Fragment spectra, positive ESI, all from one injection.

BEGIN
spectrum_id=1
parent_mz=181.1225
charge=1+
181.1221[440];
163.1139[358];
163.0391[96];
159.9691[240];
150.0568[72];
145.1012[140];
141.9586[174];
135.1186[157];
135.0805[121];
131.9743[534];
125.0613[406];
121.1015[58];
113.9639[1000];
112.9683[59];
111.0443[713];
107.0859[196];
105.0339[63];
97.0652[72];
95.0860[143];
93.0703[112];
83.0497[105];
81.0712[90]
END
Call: Composition C11H17O2+; not identified further. A better scan would help confirm this. RT 240 s.

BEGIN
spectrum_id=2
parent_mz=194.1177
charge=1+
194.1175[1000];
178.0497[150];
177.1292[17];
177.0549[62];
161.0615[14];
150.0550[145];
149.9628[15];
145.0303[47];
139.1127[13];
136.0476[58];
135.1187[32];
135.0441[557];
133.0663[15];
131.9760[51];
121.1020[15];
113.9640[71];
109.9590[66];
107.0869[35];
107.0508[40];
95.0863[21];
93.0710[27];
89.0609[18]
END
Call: Likely formula C11H15NO2 ([M+H]+, ion C11H16NO2+). (p = 0.71). RT 240 s.
Peak formulas, by exact mass: 93.0710: C7H9+ (C4H7NO2 lost); 135.0441: C8H7O2+ (C3H9N lost); 150.0550: C8H8NO2+ (C3H8 lost); 194.1175: C11H16NO2+ precursor

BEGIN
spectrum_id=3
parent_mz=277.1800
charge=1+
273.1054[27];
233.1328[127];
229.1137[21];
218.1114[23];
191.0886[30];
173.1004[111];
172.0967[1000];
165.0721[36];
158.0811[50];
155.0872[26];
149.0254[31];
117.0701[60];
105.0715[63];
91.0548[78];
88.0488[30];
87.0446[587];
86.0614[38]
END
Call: Ion formula probably C17H25O3+. The call may need more than this one scan. Much of the strong signal is not assigned to this ion. RT 241 s.

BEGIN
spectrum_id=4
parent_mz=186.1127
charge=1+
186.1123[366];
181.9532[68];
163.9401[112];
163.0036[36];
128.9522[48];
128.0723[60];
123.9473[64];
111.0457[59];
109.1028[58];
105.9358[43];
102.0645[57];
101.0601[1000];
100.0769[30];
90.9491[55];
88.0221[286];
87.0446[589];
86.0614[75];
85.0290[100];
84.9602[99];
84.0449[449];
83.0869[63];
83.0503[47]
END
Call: Ion formula probably C9H16NO3+. (p = 0.78). RT 242 s.
Peak formulas, by exact mass: 84.0449: C4H6NO+ (C5H10O2 lost); 85.0290: C4H5O2+ (C5H11NO lost); 87.0446: C4H7O2+ (C5H9NO lost); 101.0601: C5H9O2+ (C4H7NO lost); 186.1123: C9H16NO3+ precursor

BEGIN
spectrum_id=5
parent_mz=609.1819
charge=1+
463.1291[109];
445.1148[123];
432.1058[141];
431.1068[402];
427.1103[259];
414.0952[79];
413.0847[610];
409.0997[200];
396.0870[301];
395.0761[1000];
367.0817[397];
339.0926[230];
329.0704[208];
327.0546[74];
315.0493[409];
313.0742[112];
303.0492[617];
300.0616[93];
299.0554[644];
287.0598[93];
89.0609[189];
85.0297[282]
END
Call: Composition C28H33O15+; not identified further. Likely class: Flavonoids. (p = 0.99). RT 242 s.
Peak formulas, by exact mass: 299.0554: C16H11O6+; 303.0492: C15H11O7+; 315.0493: C16H11O7+; 329.0704: C10H17O12+; 339.0926: C12H19O11+; 367.0817: C20H15O7+; 409.0997: C15H21O13+; 427.1103: C15H23O14+ (C13H10O lost); 432.1058: C21H20O10+•; 445.1148: C22H21O10+ (C6H12O5 lost)

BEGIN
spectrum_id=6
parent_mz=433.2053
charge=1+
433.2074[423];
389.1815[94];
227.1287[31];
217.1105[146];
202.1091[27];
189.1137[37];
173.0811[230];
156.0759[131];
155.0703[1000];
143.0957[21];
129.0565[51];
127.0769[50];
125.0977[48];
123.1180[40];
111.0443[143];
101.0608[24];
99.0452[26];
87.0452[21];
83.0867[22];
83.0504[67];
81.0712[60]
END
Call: Likely formula C20H32O10 ([M+H]+, ion C20H33O10+). A better scan would help confirm this. (p = 0.74). RT 244 s.
Structure candidates for C20H32O10 [M+H]+, most likely first: 1,4,7,14,17,20-hexaoxacyclohexacosane-8,13,21,26-tetrone, O=C1CCCCC(=O)OCCOCCOC(=O)CCCCC(=O)OCCOCCO1: 0.46; none of these: 0.54
Peak formulas, by exact mass: 111.0443: C6H7O2+; 123.1180: C9H15+; 155.0703: C8H11O3+; 173.0811: C8H13O4+; 389.1815: C18H29O9+ (C2H4O lost); 433.2074: C20H33O10+ precursor

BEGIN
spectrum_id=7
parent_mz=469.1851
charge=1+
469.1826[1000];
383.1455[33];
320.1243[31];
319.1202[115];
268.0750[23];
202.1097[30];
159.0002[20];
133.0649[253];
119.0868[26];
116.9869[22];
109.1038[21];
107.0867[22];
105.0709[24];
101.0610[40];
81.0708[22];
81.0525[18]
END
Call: Composition C24H30NaO8+; not identified further. A better scan would help confirm this. (p = 0.92). RT 244 s.
Peak formulas, by exact mass: 81.0708: C6H9+; 105.0709: C8H9+; 107.0867: C8H11+; 133.0649: C9H9O+; 383.1455: C20H24NaO6+ (C4H6O2 lost); 469.1826: C24H30NaO8+ precursor

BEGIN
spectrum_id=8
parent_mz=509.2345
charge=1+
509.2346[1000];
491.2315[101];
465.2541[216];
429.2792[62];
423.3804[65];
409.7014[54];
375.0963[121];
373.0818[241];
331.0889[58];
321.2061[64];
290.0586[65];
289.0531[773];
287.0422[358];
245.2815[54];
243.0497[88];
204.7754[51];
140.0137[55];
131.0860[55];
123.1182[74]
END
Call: Composition C24H38NaO10+; not identified further. A better scan would help confirm this. RT 245 s.

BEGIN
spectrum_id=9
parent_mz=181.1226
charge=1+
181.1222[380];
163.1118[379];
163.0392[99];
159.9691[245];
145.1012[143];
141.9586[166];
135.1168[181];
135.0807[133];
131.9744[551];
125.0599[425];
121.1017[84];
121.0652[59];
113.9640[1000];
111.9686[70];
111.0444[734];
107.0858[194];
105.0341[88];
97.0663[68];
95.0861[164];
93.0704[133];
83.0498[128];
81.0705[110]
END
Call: Likely formula C11H16O2 ([M+H]+, ion C11H17O2+). (p = 0.76). RT 246 s.
Peak formulas, by exact mass: 81.0705: C6H9+ (C5H8O2 lost); 83.0498: C5H7O+ (C6H10O lost); 93.0704: C7H9+ (C4H8O2 lost); 95.0861: C7H11+ (C4H6O2 lost); 107.0858: C8H11+ (C3H6O2 lost); 111.0444: C6H7O2+ (C5H10 lost); 121.0652: C8H9O+ (C3H8O lost); 121.1017: C9H13+ (C2H4O2 lost); 125.0599: C7H9O2+ (C4H8 lost); 135.0807: C9H11O+ (C2H6O lost); 135.1168: C10H15+ (CH2O2 lost); 145.1012: C11H13+ (2 H2O lost); 163.1118: C11H15O+ (H2O lost); 181.1222: C11H17O2+ precursor

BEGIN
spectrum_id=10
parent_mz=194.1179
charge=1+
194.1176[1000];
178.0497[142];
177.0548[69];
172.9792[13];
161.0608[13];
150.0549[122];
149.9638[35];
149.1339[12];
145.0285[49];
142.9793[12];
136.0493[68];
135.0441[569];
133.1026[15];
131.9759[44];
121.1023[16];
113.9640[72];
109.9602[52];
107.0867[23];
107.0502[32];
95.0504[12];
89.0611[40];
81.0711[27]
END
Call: Likely formula C11H15NO2 ([M+H]+, ion C11H16NO2+). A better scan would help confirm this. (p = 0.79). RT 246 s.
Peak formulas, by exact mass: 107.0502: C7H7O+ (C4H9NO lost); 135.0441: C8H7O2+ (C3H9N lost); 150.0549: C8H8NO2+ (C3H8 lost); 194.1176: C11H16NO2+ precursor

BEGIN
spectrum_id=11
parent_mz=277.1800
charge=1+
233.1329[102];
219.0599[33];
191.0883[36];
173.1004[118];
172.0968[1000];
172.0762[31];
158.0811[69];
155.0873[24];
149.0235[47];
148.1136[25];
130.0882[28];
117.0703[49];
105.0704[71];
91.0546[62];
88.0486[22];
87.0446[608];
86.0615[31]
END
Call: Ion formula probably C17H25O3+. The call may need more than this one scan. Much of the strong signal is not assigned to this ion. RT 247 s.

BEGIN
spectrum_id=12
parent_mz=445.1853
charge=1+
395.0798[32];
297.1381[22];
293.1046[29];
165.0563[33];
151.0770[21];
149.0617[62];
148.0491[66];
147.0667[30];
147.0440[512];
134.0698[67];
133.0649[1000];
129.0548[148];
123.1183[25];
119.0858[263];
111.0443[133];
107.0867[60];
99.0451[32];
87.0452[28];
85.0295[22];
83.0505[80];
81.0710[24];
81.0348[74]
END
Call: Likely formula C24H28O8 ([M+H]+, ion C24H29O8+). A better scan would help confirm this. (p = 0.70). RT 249 s.
Peak formulas, by exact mass: 107.0867: C8H11+; 111.0443: C6H7O2+; 119.0858: C9H11+; 129.0548: C6H9O3+; 133.0649: C9H9O+; 147.0440: C9H7O2+

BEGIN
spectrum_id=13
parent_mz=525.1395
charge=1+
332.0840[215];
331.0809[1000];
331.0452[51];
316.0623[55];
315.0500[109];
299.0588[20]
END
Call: Ion formula probably C27H25O11+. A better scan would help confirm this. (p = 0.73). RT 250 s.
Structure candidates for C27H24O11 [M+H]+, most likely first: COc1cc(C(=O)C(CO)Oc2c(OC)cc(-c3cc(=O)c4c(O)cc(O)cc4o3)cc2OC)ccc1O (in silico): 0.13; none of these: 0.87
Peak formulas, by exact mass: 315.0500: C16H11O7+; 331.0452: C16H11O8+ (C11H14O3 lost); 331.0809: C17H15O7+ (C10H10O4 lost)

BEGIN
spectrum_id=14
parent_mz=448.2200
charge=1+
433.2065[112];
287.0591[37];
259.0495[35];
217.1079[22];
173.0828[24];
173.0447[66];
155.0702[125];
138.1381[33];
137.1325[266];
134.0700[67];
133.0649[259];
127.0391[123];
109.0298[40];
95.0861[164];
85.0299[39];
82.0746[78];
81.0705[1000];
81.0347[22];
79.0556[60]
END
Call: Likely formula C20H30O10 ([M+NH4]+, ion C20H34NO10+). (p = 0.77). RT 250 s.
Peak formulas, by exact mass: 81.0705: C6H9+; 95.0861: C7H11+; 127.0391: C6H7O3+; 133.0649: C9H9O+; 137.1325: C10H17+; 155.0702: C8H11O3+; 173.0447: C7H9O5+

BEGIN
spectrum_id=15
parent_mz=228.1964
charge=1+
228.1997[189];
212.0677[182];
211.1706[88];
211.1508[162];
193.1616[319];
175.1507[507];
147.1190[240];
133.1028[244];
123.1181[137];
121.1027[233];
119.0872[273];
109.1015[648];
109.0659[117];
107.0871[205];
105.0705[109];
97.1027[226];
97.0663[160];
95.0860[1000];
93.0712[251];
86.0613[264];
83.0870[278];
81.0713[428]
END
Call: Composition C13H26NO2+; not identified further. A better scan would help confirm this. RT 251 s.

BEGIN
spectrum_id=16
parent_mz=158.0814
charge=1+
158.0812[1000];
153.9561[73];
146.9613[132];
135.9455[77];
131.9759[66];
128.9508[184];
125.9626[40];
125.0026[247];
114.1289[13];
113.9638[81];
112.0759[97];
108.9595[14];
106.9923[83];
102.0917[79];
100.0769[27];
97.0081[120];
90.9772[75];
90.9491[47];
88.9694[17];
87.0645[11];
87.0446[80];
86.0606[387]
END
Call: Composition C7H12NO3+; not identified further. Another ion of the same compound would help confirm this. RT 255 s.

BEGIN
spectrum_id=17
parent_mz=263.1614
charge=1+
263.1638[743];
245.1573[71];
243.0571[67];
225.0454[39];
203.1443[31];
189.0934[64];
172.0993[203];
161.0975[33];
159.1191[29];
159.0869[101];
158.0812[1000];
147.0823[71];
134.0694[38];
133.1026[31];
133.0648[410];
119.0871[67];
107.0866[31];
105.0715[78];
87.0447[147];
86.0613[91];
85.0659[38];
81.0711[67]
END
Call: Mass differences fit C3H9NO2 to 172.0993. By mass alone: 158.0812 C7H12NO3+, 87.0447 C4H7O2+. RT 255 s.

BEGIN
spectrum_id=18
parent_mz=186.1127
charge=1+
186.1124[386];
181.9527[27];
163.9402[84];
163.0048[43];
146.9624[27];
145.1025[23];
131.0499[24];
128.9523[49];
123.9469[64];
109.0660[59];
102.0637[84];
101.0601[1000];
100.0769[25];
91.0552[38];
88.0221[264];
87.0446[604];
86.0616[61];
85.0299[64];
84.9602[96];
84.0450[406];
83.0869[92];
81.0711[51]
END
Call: Ion formula probably C9H16NO3+. (p = 0.78). RT 256 s.
Peak formulas, by exact mass: 84.0450: C4H6NO+ (C5H10O2 lost); 87.0446: C4H7O2+ (C5H9NO lost); 101.0601: C5H9O2+ (C4H7NO lost); 186.1124: C9H16NO3+ precursor

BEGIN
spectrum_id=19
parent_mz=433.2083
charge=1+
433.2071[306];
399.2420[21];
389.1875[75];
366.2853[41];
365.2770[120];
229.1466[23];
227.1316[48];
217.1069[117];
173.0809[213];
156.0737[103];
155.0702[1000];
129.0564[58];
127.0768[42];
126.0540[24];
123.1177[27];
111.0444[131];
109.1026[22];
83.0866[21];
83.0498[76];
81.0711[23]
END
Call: Tentatively 1,4,7,14,17,20-hexaoxacyclohexacosane-8,13,21,26-tetrone, O=C1CCCCC(=O)OCCOCCOC(=O)CCCCC(=O)OCCOCCO1 (C20H32O10, [M+H]+). Likely class: Carboxylic acids and derivatives. A better scan would help confirm this. (p = 0.55). RT 256 s.
Structure candidates for C20H32O10 [M+H]+, most likely first: 1,4,7,14,17,20-hexaoxacyclohexacosane-8,13,21,26-tetrone, O=C1CCCCC(=O)OCCOCCOC(=O)CCCCC(=O)OCCOCCO1: 0.55; none of these: 0.45
Peak formulas, by exact mass: 83.0498: C5H7O+; 111.0444: C6H7O2+; 155.0702: C8H11O3+; 173.0809: C8H13O4+; 217.1069: C10H17O5+; 433.2071: C20H33O10+ precursor

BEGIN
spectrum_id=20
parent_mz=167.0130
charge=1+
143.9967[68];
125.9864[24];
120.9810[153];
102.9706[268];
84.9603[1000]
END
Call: Reads as inorganic or metal-containing ion. (p = 0.80). RT 257 s.

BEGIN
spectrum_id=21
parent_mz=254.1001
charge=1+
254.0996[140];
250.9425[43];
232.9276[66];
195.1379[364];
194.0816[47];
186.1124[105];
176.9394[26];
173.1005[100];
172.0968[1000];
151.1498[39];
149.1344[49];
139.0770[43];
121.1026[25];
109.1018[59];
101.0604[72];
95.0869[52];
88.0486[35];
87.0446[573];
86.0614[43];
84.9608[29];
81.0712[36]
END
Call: Likely formula C10H17NO5 ([M+Na]+, ion C10H17NNaO5+). (p = 0.75). RT 257 s.
Structure candidates for C10H17NO5 [M+Na]+, most likely first: 2-[acetyl(2-acetyloxyethyl)amino]ethyl acetate, CC(=O)OCCN(CCOC(C)=O)C(C)=O: 0.38; none of these: 0.62
Peak formulas, by exact mass: 87.0446: C4H7O2+ (C6H10NNaO3 lost); 101.0604: C5H9O2+ (C5H8NNaO3 lost); 109.1018: C8H13+ (C2H4NNaO5 lost); 172.0968: C8H14NO3+ (C2H3NaO2 lost); 186.1124: C9H16NO3+ (CHNaO2 lost); 194.0816: C10H12NO3+ (H5NaO2 lost); 254.0996: C10H17NNaO5+ precursor

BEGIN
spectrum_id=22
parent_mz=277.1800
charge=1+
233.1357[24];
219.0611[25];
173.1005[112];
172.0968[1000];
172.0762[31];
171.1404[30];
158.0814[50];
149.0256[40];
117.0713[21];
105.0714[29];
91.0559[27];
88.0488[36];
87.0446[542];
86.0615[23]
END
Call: Ion formula probably C17H25O3+. A better scan would help confirm this. Much of the strong signal is not assigned to this ion. RT 259 s.

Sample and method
Organism or sample type: Zea mays
Instrument: Q-Exactive
Study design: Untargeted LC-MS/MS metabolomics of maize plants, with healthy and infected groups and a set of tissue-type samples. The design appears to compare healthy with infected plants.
Run details: method: Q-Exactive LC-MS/MS; health: infected
Title: 3D-Maize I
Repository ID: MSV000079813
